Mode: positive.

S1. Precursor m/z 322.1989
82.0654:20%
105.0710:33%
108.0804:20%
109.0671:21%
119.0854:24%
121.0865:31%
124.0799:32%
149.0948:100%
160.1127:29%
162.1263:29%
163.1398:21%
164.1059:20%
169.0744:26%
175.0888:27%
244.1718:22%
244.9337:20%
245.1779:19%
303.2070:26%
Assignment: Composition C18H28NO4+; not identified further. This scan alone may not settle the call. Retention 7.6 min.

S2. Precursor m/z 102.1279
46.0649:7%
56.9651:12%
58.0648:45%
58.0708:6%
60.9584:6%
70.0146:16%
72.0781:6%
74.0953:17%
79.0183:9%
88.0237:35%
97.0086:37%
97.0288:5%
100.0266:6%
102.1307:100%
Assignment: Neutral losses: C4H8 to 46.0649. By mass alone: 58.0648 C3H8N+, 46.0649 C2H8N+. Retention 7.6 min.

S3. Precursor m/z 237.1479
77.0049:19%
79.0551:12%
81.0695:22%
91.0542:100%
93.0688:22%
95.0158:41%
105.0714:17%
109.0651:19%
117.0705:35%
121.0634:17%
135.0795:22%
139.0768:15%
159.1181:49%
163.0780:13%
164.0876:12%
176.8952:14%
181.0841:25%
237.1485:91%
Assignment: Composition C14H21O3+; not identified further. This scan alone may not settle the call. Retention 7.6 min.

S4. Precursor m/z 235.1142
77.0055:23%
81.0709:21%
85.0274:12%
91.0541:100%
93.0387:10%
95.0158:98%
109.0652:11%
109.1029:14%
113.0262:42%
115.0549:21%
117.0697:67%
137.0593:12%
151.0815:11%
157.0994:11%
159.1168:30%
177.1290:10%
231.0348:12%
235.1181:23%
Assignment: By mass alone: 159.1168 C12H15+, 117.0697 C9H9+, 91.0541 C7H7+. Retention 7.6 min.

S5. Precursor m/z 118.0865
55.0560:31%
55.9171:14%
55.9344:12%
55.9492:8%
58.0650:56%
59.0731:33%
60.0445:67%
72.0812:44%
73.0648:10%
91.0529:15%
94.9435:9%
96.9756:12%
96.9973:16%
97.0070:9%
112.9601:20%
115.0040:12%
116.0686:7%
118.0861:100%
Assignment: Neutral losses: CH3NO to 73.0648, CH2O2 to 72.0812, C2H4O2 to 58.0650. By mass alone: 72.0812 C4H10N+, 60.0445 C2H6NO+, 58.0650 C3H8N+. Formula candidates: C5H12NO2+ (score 0.26, explains 41%). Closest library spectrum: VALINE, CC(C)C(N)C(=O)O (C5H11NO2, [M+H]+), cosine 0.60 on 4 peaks; too weak to name it. Retention 7.6 min.

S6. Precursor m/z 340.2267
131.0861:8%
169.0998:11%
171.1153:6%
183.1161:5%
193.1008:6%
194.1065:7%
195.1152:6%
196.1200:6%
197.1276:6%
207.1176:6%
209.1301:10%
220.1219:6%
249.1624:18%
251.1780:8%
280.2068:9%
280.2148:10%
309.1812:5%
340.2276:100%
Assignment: Neutral losses: C2H4O2 to 280.2068. Fragment formulas: 280.2068 C20H26N+, 251.1780 C19H23+, 249.1624 C19H21+, 131.0861 C10H11+. Best ion formula, uncertain: C22H30NO2+. Retention 7.6 min.

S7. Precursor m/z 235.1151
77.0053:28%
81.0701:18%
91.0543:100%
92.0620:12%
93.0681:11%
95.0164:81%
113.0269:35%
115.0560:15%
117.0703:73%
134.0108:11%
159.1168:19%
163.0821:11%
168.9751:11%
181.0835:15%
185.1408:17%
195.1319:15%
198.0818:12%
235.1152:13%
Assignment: Neutral losses: 3 H2O to 181.0835. By mass alone: 159.1168 C12H15+, 117.0703 C9H9+, 91.0543 C7H7+. Retention 7.6 min.

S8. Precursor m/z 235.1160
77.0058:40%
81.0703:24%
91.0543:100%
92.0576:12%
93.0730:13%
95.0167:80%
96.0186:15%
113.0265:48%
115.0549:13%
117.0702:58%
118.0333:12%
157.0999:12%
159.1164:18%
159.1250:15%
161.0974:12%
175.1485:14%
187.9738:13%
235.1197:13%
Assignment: By mass alone: 117.0702 C9H9+, 91.0543 C7H7+, 81.0703 C6H9+. Retention 7.6 min.

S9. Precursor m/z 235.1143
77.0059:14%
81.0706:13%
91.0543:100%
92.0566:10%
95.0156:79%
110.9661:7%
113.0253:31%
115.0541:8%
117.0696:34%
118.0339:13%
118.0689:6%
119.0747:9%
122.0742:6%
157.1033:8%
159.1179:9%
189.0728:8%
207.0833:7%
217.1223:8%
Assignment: By mass alone: 117.0696 C9H9+, 91.0543 C7H7+, 81.0706 C6H9+. Retention 7.7 min.

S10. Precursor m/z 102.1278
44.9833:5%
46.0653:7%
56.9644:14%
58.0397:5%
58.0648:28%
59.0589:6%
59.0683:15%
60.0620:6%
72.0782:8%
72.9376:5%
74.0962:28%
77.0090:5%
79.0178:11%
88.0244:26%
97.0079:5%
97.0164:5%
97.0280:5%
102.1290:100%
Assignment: Neutral losses: C2H4 to 74.0962, C4H8 to 46.0653. Tentatively Triethylamine, CCN(CC)CC (C6H15N, [M+H]+). Retention 7.7 min.

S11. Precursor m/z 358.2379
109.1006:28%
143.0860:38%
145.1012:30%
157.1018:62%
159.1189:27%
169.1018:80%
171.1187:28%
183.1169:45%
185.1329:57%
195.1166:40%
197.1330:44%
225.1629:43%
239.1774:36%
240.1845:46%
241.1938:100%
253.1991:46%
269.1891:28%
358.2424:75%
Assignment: Formula candidates: C22H32NO3+ (score 0.60, explains 73%). Top candidate: [M+H]+ of C22H31NO3. Assuming C22H32NO3+: assigned ions: 241.1938 C18H25+, 185.1329 C14H17+, 169.1018 C13H13+, 157.1018 C12H13+. Retention 7.7 min.

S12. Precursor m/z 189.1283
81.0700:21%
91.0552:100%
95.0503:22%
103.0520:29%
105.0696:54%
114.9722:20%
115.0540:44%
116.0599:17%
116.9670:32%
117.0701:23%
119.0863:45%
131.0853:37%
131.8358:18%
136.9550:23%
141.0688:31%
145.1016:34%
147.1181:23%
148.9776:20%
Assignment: Neutral losses: C2H2O to 147.1181. Composition C13H17O+; not identified further. This scan alone may not settle the call. Retention 7.7 min.

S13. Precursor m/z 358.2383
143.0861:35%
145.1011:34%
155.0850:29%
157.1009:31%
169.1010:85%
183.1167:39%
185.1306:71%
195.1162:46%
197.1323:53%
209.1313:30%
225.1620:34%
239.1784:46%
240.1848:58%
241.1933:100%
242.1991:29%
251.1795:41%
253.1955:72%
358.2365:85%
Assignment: By mass alone: 169.1010 C13H13+, 145.1011 C11H13+, 143.0861 C11H11+. Retention 7.7 min.

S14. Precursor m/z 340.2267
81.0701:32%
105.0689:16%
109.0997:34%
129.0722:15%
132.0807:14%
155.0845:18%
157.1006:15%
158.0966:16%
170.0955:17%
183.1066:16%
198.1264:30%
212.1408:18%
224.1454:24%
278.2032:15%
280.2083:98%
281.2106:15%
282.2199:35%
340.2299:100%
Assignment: By mass alone: 158.0966 C11H12N+, 157.1006 C12H13+, 81.0701 C6H9+. Retention 7.7 min.

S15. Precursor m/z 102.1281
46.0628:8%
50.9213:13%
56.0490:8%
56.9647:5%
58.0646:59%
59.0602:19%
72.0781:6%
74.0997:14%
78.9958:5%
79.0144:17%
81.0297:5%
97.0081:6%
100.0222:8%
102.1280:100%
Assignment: Composition C6H16N+; not identified further. This scan alone may not settle the call. Retention 7.7 min.

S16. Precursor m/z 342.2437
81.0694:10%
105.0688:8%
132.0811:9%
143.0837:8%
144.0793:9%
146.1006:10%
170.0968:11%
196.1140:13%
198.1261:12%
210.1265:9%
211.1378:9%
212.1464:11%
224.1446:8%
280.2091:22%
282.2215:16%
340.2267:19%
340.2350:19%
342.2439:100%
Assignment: By mass alone: 170.0968 C12H12N+, 132.0811 C9H10N+, 81.0694 C6H9+. Retention 7.7 min.

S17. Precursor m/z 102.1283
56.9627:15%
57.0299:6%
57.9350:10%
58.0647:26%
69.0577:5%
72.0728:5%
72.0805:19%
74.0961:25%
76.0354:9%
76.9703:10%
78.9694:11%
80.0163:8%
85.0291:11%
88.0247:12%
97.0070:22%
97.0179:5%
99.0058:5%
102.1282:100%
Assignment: Neutral losses: C2H4 to 74.0961. By mass alone: 74.0961 C4H12N+, 72.0805 C4H10N+, 58.0647 C3H8N+. Retention 7.8 min.

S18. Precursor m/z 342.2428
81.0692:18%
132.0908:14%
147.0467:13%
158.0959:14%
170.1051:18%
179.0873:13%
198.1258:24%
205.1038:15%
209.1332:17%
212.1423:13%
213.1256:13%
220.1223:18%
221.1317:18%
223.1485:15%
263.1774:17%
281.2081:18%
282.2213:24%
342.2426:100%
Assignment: Neutral losses: C2H4O2 to 282.2213. Fragment formulas: 282.2213 C20H28N+, 81.0692 C6H9+. Best ion formula, uncertain: C22H32NO2+. Retention 7.8 min.

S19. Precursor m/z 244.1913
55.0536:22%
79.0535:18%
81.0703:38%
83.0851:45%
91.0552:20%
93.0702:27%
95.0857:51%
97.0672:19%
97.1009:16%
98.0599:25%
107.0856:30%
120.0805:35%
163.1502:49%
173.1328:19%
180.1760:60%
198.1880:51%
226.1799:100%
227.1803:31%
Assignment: Neutral losses: CH2O2 + H2O to 180.1760. Main product ions: 226.1799 C13H24NO2+, 95.0857 C7H11+, 83.0851 C6H11+, 81.0703 C6H9+. Ion C13H26NO3+, likely [M+H]+ of C13H25NO3; structure open. Retention 7.8 min.
Candidates for C13H25NO3 [M+H]+, with the chance of each: N-Undecanoylglycine, CCCCCCCCCCC(=O)NCC(=O)O: 0.10 | other: 0.90

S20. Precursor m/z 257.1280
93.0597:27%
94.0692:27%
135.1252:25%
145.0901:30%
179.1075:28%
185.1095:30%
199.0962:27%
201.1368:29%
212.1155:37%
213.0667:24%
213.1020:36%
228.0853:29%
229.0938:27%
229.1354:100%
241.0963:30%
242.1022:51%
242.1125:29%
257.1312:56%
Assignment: Unknown. Retention 7.8 min.

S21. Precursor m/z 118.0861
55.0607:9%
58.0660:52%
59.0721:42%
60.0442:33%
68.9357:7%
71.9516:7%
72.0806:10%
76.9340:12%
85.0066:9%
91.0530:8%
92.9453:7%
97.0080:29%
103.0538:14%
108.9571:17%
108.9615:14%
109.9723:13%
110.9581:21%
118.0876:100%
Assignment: Neutral losses: CH2O2 to 72.0806, C2H4O2 to 58.0660. Assigned ions: 72.0806 C4H10N+, 60.0442 C2H6NO+, 58.0660 C3H8N+. Composition C5H12NO2+; not identified further. Retention 7.8 min.

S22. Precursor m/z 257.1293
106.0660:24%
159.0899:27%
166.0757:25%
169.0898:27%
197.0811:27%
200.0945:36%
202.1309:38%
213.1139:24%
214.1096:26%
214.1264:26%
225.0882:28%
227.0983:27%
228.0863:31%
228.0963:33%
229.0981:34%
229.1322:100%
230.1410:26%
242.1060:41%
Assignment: Neutral losses: C2H4 to 229.0981. By mass alone: 106.0660 C7H8N+. Retention 7.9 min.

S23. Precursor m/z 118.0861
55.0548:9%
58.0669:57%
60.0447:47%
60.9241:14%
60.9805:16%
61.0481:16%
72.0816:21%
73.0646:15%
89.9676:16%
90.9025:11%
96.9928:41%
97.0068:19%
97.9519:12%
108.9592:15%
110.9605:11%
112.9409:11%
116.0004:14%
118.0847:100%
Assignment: Neutral losses: CH3NO to 73.0646, CH2O2 to 72.0816. By mass alone: 72.0816 C4H10N+, 60.0447 C2H6NO+, 55.0548 C4H7+. Retention 7.9 min.

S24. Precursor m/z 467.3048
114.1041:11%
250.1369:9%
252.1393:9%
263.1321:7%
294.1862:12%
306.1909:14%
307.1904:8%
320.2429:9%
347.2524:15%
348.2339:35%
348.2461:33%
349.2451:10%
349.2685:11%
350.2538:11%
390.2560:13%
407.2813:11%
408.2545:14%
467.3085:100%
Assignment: No annotation. Retention 7.9 min.

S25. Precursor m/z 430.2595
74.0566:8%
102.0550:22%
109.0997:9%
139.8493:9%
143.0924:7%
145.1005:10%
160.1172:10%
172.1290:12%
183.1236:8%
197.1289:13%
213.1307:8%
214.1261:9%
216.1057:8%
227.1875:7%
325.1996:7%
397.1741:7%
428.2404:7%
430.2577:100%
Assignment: By mass alone: 145.1005 C11H13+, 143.0924 C5H11N4O+, 102.0550 C4H8NO2+. Retention 7.9 min.

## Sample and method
Species: Dictyotales
MS platform: UHPLC-ESI-MS qTof
Preparation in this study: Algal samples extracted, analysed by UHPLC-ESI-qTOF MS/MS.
Title: Dictyotales metabolomes and phylogeny project
